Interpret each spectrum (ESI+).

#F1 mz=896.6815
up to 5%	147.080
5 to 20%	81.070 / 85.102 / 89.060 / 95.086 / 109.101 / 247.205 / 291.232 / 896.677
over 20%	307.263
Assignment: Fragments with one fitting formula: 109.101 C8H13+, 95.086 C7H11+, 89.060 C4H9O2+, 85.102 C6H13+, 81.070 C6H9+. Formula: undetermined. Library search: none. RT = 12.6 min

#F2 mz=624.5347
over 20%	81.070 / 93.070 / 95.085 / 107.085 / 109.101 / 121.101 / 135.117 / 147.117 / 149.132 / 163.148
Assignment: Formula candidates: C41H70NO3+ 0.89. Assuming C41H70NO3+: assigned ions: 163.148 C12H19+, 149.132 C11H17+, 147.117 C11H15+, 135.117 C10H15+, 121.101 C9H13+, 109.101 C8H13+, 107.085 C8H11+, 95.085 C7H11+, 93.070 C7H9+, 81.070 C6H9+. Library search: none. RT = 13.0 min

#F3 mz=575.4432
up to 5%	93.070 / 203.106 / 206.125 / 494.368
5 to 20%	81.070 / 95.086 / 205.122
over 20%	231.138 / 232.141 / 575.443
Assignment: Fragments with one fitting formula: 95.086 C7H11+, 93.070 C7H9+, 81.070 C6H9+. Formula: undetermined. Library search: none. RT = 11.6 min

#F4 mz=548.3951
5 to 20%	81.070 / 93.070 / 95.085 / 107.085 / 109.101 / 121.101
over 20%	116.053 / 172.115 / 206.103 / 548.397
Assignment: Fragments with one fitting formula: 121.101 C9H13+, 109.101 C8H13+, 107.085 C8H11+, 95.085 C7H11+, 93.070 C7H9+, 81.070 C6H9+. Formula: undetermined. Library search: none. RT = 11.5 min

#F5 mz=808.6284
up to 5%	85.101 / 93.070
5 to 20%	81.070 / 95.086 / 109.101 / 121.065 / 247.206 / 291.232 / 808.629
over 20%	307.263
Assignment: Fragments with one fitting formula: 121.065 C8H9O+, 109.101 C8H13+, 95.086 C7H11+, 81.070 C6H9+. Formula: undetermined. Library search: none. RT = 13.0 min

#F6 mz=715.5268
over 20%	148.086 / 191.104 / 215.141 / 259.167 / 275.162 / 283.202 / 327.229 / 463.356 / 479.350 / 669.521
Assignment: Mass differences fit CH2O2 to 669.521. Formula candidates: C45H72NaO5+ 0.12. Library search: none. RT = 12.2 min

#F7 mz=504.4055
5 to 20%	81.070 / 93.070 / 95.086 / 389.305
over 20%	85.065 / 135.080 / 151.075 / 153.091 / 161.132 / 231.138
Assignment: Likely formula C31H50O4 ([M+NH4]+, ion C31H54NO4+). Confidence 0.87. RT = 11.4 min.
Assigned peaks: 81.070: C6H9+; 85.065: C5H9O+; 93.070: C7H9+; 95.086: C7H11+; 135.080: C9H11O+; 151.075: C9H11O2+; 153.091: C9H13O2+; 161.132: C12H17+; 231.138: C15H19O2+; 389.305: C25H41O3+ loss of C6H13NO

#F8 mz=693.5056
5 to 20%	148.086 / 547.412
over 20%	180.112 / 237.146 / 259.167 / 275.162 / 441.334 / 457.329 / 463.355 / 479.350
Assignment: Formula candidates: C42H70NaO6+ 0.18. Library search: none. RT = 11.9 min

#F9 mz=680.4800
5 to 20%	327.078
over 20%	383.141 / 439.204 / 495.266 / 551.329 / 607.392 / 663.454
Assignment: [M+NH4]+ of C42H63O4P, probably Tris(2,4-di-tert-butylphenyl)phosphate, CC(C)(C)c1ccc(OP(=O)(Oc2ccc(C(C)(C)C)cc2C(C)(C)C)Oc2ccc(C(C)(C)C)cc2C(C)(C)C)c(C(C)(C)C)c1. Class: Organic phosphoric acids and derivatives. Confidence 0.84. RT = 12.1 min.
Possible structures for C42H63O4P [M+NH4]+ (probability): Tris(2,4-di-tert-butylphenyl)phosphate, CC(C)(C)c1ccc(OP(=O)(Oc2ccc(C(C)(C)C)cc2C(C)(C)C)Oc2ccc(C(C)(C)C)cc2C(C)(C)C)c(C(C)(C)C)c1: 0.84; something else: 0.16
Assigned peaks: 327.078: C18H16O4P+; 383.141: C22H24O4P+; 439.204: C26H32O4P+; 495.266: C30H40O4P+ loss of C12H27N; 551.329: C34H48O4P+ loss of C8H19N; 607.392: C38H56O4P+ loss of C4H11N; 663.454: C42H64O4P+ loss of NH3

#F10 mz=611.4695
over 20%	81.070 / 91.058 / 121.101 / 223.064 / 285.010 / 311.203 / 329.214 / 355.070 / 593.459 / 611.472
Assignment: Mass differences fit H2O to 593.459. Fragments with one fitting formula: 121.101 C9H13+, 81.070 C6H9+. Formula: undetermined. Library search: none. RT = 11.5 min

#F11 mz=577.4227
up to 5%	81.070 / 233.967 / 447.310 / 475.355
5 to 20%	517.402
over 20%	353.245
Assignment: Mass differences fit C2H4O2 to 517.402. Formula candidates: C36H58NaO4+ 0.10. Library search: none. RT = 11.7 min

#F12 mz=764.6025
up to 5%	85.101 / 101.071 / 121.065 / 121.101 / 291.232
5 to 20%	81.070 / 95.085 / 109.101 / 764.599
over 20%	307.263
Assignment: Fragments with one fitting formula: 109.101 C8H13+, 95.085 C7H11+, 81.070 C6H9+. Formula: undetermined. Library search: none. RT = 13.0 min

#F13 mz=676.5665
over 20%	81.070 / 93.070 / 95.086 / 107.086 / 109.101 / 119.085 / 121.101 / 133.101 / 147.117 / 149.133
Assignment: Formula candidates: C45H74NO3+ 0.76. If right, neutral C45H70O3, [M+NH4]+. Assuming C45H74NO3+: assigned ions: 149.133 C11H17+, 147.117 C11H15+, 133.101 C10H13+, 121.101 C9H13+, 119.085 C9H11+, 109.101 C8H13+, 107.086 C8H11+, 95.086 C7H11+, 93.070 C7H9+, 81.070 C6H9+. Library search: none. RT = 12.3 min

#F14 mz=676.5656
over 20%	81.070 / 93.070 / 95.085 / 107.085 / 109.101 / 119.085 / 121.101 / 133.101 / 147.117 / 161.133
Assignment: Formula candidates: C45H74NO3+ 0.76. If right, neutral C45H70O3, [M+NH4]+. Assuming C45H74NO3+: fragments: 161.133 C12H17+, 147.117 C11H15+, 133.101 C10H13+, 121.101 C9H13+, 119.085 C9H11+, 109.101 C8H13+, 107.085 C8H11+, 95.085 C7H11+, 93.070 C7H9+, 81.070 C6H9+. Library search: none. RT = 11.4 min

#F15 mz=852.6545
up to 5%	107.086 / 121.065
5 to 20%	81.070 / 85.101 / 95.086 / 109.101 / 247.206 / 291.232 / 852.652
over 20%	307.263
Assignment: Fragments with one fitting formula: 109.101 C8H13+, 95.086 C7H11+, 85.101 C6H13+, 81.070 C6H9+. Formula: undetermined. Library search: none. RT = 12.8 min

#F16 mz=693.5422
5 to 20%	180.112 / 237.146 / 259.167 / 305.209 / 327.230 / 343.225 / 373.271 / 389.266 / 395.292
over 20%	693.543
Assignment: Formula candidates: C43H74NaO5+ 0.12. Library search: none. RT = 11.9 min

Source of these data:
Source given for the study: environmental samples
Instrument: Q Exactive
This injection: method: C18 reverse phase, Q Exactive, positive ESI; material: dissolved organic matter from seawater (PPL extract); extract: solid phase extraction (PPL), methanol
Data set: Lab ETNP 2017 and 2018
